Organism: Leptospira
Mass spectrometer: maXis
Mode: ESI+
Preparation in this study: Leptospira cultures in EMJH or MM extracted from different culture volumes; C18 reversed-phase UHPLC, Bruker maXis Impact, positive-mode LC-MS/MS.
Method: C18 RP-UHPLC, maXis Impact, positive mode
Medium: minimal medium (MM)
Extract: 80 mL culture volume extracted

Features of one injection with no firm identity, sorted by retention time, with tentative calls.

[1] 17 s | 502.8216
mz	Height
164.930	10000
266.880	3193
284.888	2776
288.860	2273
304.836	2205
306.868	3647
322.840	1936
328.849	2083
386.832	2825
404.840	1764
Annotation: Reads as inorganic or metal-containing ion. This scan alone may not settle the call. Confidence 0.67.

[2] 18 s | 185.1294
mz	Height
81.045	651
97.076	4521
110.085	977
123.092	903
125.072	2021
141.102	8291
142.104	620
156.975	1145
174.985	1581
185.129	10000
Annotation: Likely formula C9H16N2O2 ([M+H]+, ion C9H17N2O2+). Confidence 0.84.
Annotated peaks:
  81.045 C4H5N2+ (loss of C5H12O2)
  97.076 C5H9N2+ (loss of C4H8O2)
  123.092 C7H11N2+ (loss of C2H6O2)
  125.072 C6H9N2O+ (loss of C3H8O)
  141.102 C7H13N2O+ (loss of C2H4O)
  185.129 precursor

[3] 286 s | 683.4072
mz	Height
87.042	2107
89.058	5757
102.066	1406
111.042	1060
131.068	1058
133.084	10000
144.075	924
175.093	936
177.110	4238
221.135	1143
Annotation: Tentative composition C36H55N6O7+. The call may need more than this one scan. Confidence 0.64.
Annotated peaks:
  102.066 C3H8N3O+
